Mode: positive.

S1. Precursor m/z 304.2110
> 60.0449 12 C2H6NO+
> 70.0655 45 C4H8N+
> 72.0811 43 C4H10N+
> 74.0604 10 C3H8NO+
> 84.0810 11 C5H10N+
> 86.0966 41 C5H12N+
> 93.0701 9 C7H9+
> 95.0492 11 C6H7O+
> 95.0857 12 C7H11+
> 97.0649 9 C6H9O+
> 99.0442 24 C5H7O2+
> 106.0501 10 C3H8NO3+
> 109.0649 11 C7H9O+
> 116.0707 17 C5H10NO2+
> 120.0809 32 C8H10N+
> 123.0804 9
> 125.0598 9 C7H9O2+
> 129.1022 14
> 130.0652 29 C9H8N+
> 132.0810 26 C9H10N+
> 132.1021 15 C6H14NO2+
> 137.0595 9 C8H9O2+
> 139.0757 11 C8H11O2+
> 141.0910 10 C8H13O2+
> 144.0811 32 C10H10N+
> 144.1218 12
> 159.0918 100
> 163.1118 10 C11H15O+
> 170.0604 22
> 205.1221 16 C13H17O2+ loss of C2H13NO3
> 209.1179 9 C12H17O3+ loss of C3H13NO2
> 223.1337 17 C13H19O3+ loss of C2H11NO2
> 241.1420 15
> 251.1281 17
> 269.1380 14
> 287.1384 46
Result: Best ion formula, uncertain: C15H30NO5+. A better scan would help confirm this. Confidence 0.70. tR 115 s.

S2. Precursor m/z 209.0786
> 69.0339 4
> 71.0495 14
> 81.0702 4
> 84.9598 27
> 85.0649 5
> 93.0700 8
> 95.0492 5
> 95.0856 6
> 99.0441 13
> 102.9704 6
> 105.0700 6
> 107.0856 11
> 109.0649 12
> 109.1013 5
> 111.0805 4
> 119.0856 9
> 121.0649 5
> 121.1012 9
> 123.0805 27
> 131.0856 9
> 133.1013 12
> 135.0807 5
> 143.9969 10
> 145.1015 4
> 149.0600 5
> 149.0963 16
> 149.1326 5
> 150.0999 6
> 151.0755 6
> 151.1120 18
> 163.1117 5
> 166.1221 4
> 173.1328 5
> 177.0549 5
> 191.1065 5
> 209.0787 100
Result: Small ions: 109.1013 C8H13+, 107.0856 C8H11+, 95.0856 C7H11+, 93.0700 C7H9+, 81.0702 C6H9+, 71.0495 C4H7O+, 69.0339 C4H5O+. No formula scored well. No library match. tR 122 s.

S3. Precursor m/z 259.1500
> 70.0654 23 C4H8N+
> 71.0495 27 C4H7O+
> 85.0285 32 C4H5O2+
> 85.0650 31 C5H9O+
> 86.0966 38 C5H12N+
> 93.0700 35
> 95.0492 78
> 95.0856 36
> 97.0649 89
> 99.0441 61 C5H7O2+
> 101.0598 52 C5H9O2+
> 107.0856 32
> 109.0649 38
> 111.0805 79
> 121.1016 21
> 123.0804 28
> 125.0964 23
> 127.0753 29
> 137.0961 37
> 139.0754 54
> 145.1014 27
> 149.0962 25
> 153.0912 43
> 159.1169 40
> 163.1121 39
> 165.0913 27
> 177.0912 24
> 177.1276 41
> 181.1223 30
> 187.1122 24
> 195.1016 21
> 205.1223 93
> 223.1329 100
> 225.1121 24
> 241.1066 24
> 241.1427 31
Result: Best ion formula, uncertain: C9H19N6O3+. This spectrum alone may not be enough to confirm it. Confidence 0.55. tR 116 s.
Possible structures for C9H18N6O3 [M+H]+ (probability): NC(=O)C(CCCN=C(N)N)NC(=O)CNC=O 0.09; NC(=O)CNC(=O)C(CCCN=C(N)N)NC=O (in silico) 0.07; something else 0.84

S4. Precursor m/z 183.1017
> 56.9653 6
> 67.0547 6 C5H7+
> 71.0495 13 C4H7O+
> 72.9374 11
> 79.0544 6 C6H7+
> 81.0700 17 C6H9+
> 83.0492 6 C5H7O+
> 90.9477 7
> 93.0699 28 C7H9+ loss of C3H6O3
> 95.0492 28 C6H7O+ loss of C4H8O2
> 95.0855 34 C7H11+ loss of C3H4O3
> 97.0648 29 C6H9O+ loss of C4H6O2
> 99.0441 69 C5H7O2+ loss of C5H8O
> 105.0699 9 C8H9+ loss of C2H6O3
> 109.0648 12 C7H9O+ loss of C3H6O2
> 109.1012 14 C8H13+ loss of C2H2O3
> 113.9637 100
> 119.0855 25 C9H11+ loss of CH2O2 + H2O
> 123.0441 26 C7H7O2+ loss of C3H8O
> 123.0804 71
> 125.0597 67 C7H9O2+ loss of C3H6O
> 127.0753 12 C7H11O2+ loss of C3H4O
> 131.9743 48
> 133.0286 7
> 137.0961 47 C9H13O+ loss of CH2O2
> 141.0909 11 C8H13O2+ loss of C2H2O
> 141.9586 17
> 147.0804 22 C10H11O+ loss of 2 H2O
> 150.0622 5
> 151.0516 5
> 151.0698 5
> 155.0704 6 C8H11O3+ loss of C2H4
> 155.1066 23 C9H15O2+ loss of CO
> 159.9693 24
> 165.0911 65 C10H13O2+ loss of H2O
> 183.1019 35 C10H15O3+ (precursor)
Result: The ion is C10H15O3+. Confidence 0.99. tR 123 s.

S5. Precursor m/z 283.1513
> 95.0493 1 C6H7O+
> 99.0440 2 C5H7O2+
> 109.0650 1
> 123.0805 1
> 205.1226 1 C13H17O2+ loss of H7NaO3
> 247.1322 1
> 259.0263 1
> 261.0647 1
> 265.1410 22 C13H22NaO4+ loss of H2O
> 266.1451 1
> 283.1511 100 C13H24NaO5+ (precursor)
Result: Ion C13H24NaO5+, likely [M+Na]+ of C13H24O5; structure open. Confidence 0.80. tR 121 s.

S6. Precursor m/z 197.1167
> 67.0547 12 C5H7+
> 69.0339 12 C4H5O+
> 71.0495 19 C4H7O+
> 73.0287 24 C3H5O2+
> 81.0701 27 C6H9+
> 91.0543 16 C7H7+
> 93.0699 34 C7H9+
> 95.0492 28 C6H7O+
> 95.0856 27 C7H11+
> 97.0286 12 C5H5O2+
> 97.0649 12 C6H9O+
> 99.0442 23 C5H7O2+ loss of C6H10O
> 105.0698 15 C8H9+ loss of C3H8O3
> 107.0855 21 C8H11+ loss of C3H6O3
> 109.0649 43 C7H9O+ loss of C4H8O2
> 109.1012 35 C8H13+ loss of C3H4O3
> 111.0807 17 C7H11O+ loss of C4H6O2
> 119.0855 43 C9H11+ loss of C2H6O3
> 121.0650 14 C8H9O+ loss of C3H8O2
> 121.1010 12
> 123.0805 24
> 125.0598 49 C7H9O2+ loss of C4H8O
> 133.1012 39
> 135.0805 19 C9H11O+ loss of C2H6O2
> 137.0598 36 C8H9O2+ loss of C3H8O
> 137.0961 60 C9H13O+ loss of C2H4O2
> 139.0756 15 C8H11O2+ loss of C3H6O
> 147.0441 36
> 151.0392 100
> 151.0755 28 C9H11O2+ loss of C2H6O
> 151.1120 36 C10H15O+ loss of CH2O2
> 153.0911 31 C9H13O2+ loss of C2H4O
> 161.0960 23 C11H13O+ loss of 2 H2O
> 179.0706 57
> 179.1068 74 C11H15O2+ loss of H2O
> 197.1161 40 C11H17O3+ (precursor)
Result: The ion is C11H17O3+. Confidence 1.00. tR 121 s.

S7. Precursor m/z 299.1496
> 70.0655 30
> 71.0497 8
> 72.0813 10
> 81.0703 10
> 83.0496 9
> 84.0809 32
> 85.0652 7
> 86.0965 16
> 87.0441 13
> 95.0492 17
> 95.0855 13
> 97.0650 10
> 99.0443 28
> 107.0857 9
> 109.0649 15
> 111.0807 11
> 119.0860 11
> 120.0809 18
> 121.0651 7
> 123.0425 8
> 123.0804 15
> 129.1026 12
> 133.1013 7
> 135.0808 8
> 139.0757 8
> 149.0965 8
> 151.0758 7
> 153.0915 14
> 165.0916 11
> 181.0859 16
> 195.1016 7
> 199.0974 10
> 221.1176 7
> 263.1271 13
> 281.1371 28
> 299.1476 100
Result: Losses from the precursor: C6H10O4 to 153.0915, C6H12O6 to 119.0860. Small ions: 149.0965 C10H13O+, 129.1026 C6H13N2O+, 120.0809 C8H10N+, 119.0860 C9H11+, 107.0857 C8H11+, 95.0855 C7H11+, 87.0441 C4H7O2+, 86.0965 C5H12N+, 85.0652 C5H9O+, 84.0809 C5H10N+, 83.0496 C5H7O+, 81.0703 C6H9+, 72.0813 C4H10N+, 71.0497 C4H7O+, 70.0655 C4H8N+. Often a marker: 120.0809 (phenylalanine immonium), 86.0965 (leucine or isoleucine immonium), 84.0809 (lysine or pipecolate immonium); isomers are possible. Formula candidates: C16H19N4O2+ (89% of fragment height). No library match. tR 117 s.

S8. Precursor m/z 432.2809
> 56.0501 8
> 61.0112 3
> 70.0656 3
> 84.0810 4
> 86.0967 11
> 87.0442 6 C4H7O2+
> 89.0599 100 C4H9O2+ (piece *CCOCCO)
> 104.0530 16
> 129.1025 5
> 133.0861 62
> 172.1157 8
> 177.1124 16 C8H17O4+ (piece *CCOCCOCCOCCO)
> 217.1374 10
> 231.0975 3
> 415.2545 12 C18H39O10+ loss of NH3
Result: [M+NH4]+ of C18H38O10, probably Nonaethylene glycol, OCCOCCOCCOCCOCCOCCOCCOCCOCCO. Class: Organooxygen compounds. Confidence 0.84. tR 125 s.
Possible structures for C18H38O10 [M+NH4]+ (probability): Nonaethylene glycol, OCCOCCOCCOCCOCCOCCOCCOCCOCCO 0.84; something else 0.16

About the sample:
Species: Homo sapiens
MS platform: Q Exactive
This injection: method: C18 positive ESI, Q Exactive; extract: ethanol-water (9:1); material: vagina; clinical group: healthy
Data set: Amerindians UrbanizationGradient
Tags: feces, urine, skin, urban
Accession: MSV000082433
